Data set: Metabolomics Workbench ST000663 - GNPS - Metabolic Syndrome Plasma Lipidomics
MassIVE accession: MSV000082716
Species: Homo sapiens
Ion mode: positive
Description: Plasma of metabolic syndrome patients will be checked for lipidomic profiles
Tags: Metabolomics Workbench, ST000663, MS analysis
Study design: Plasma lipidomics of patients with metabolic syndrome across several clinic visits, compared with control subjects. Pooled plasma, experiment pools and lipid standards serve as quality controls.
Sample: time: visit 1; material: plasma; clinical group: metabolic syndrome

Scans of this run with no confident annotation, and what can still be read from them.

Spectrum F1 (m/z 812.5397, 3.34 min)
184.0728 117 C5H15NO4P+
496.3474 7
629.4766 53
693.3287 9
752.4069 21
753.4594 63
754.4764 10
794.5289 148 C44H77NO9P+ (H2O lost)
809.9055 13
812.5364 999 C44H79NO10P+ precursor
Result: Likely the lipid PC 36:5;O2 (C44H78NO10P, [M+H]+). Confidence 0.72.

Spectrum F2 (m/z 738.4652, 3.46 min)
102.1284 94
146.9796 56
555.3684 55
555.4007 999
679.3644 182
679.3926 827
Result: Mass differences fit C3H9N to 679.3926. Fragments with one fitting formula: 102.1284 C6H16N+.

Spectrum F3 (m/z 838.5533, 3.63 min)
184.0730 150 C5H15NO4P+
779.4877 12 C43H72O10P+ (C3H9N lost)
802.5226 6
802.5544 5
820.5429 198 C46H79NO9P+ (H2O lost)
838.5541 999 C46H81NO10P+ precursor
Result: Likely formula C46H80NO10P ([M+H]+, ion C46H81NO10P+). Confidence 0.78.

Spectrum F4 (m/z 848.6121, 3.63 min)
184.0728 623 C5H15NO4P+
578.3793 50 C29H57NO8P+
665.4310 69
671.5005 31
678.4698 39
772.5402 146 C46H77O7P+•
788.4425 34
789.4250 80
789.4648 36
790.5544 999 C46H79O8P+•
812.5148 33
812.5356 38
813.4962 55
813.5494 35
830.5521 374
831.3586 35
831.5548 53
845.7912 54
Result: Best ion formula, uncertain: C49H87NO8P+. Class: Glycerophospholipids. Confidence 0.80.

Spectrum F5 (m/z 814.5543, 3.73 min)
125.0017 8
184.0722 201 C5H15NO4P+
755.4747 13
778.5186 8
779.5099 7
796.5447 271 C44H79NO9P+ (H2O lost)
814.5538 999 C44H81NO10P+ precursor
Result: Best ion formula, uncertain: C44H81NO10P+. Class: Glycerophospholipids. Confidence 0.83.

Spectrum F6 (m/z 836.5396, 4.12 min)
184.0732 75
185.0751 18
653.4689 105
730.5016 6
748.5069 11
776.3810 9
776.4438 6
777.4621 142 C41H71NaO10P+ (C3H9N lost)
783.5171 7
801.5748 15
802.5953 9
818.5298 15 C44H78NNaO9P+ (H2O lost)
818.5825 9
819.4486 6
836.5499 999
Result: Tentatively the lipid PC 36:4;O2 (C44H80NO10P, [M+Na]+). Another ion of the same compound would help confirm this. Confidence 0.54.

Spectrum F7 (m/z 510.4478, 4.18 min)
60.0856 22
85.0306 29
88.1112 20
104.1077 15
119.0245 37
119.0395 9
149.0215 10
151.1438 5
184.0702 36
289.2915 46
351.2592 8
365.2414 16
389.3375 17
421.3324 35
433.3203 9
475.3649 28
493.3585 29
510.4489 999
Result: Fragments with one fitting formula: 104.1077 C5H14NO+, 88.1112 C5H14N+. Commonly read as 104.1077 (choline), though other structures fit.

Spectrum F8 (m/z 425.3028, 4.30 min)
151.1462 108
229.1209 57 C15H17O2+ (C13H24O lost)
245.1555 243
311.1580 88
313.1787 166 C20H25O3+ (C8H16 lost)
339.2657 92 C24H35O+ (C4H6O2 lost)
341.2429 23
368.2402 36
369.2407 489 C24H33O3+ (C4H8 lost)
425.3052 999 C28H41O3+ precursor
Result: Best ion formula, uncertain: C28H41O3+. Confidence 0.87.
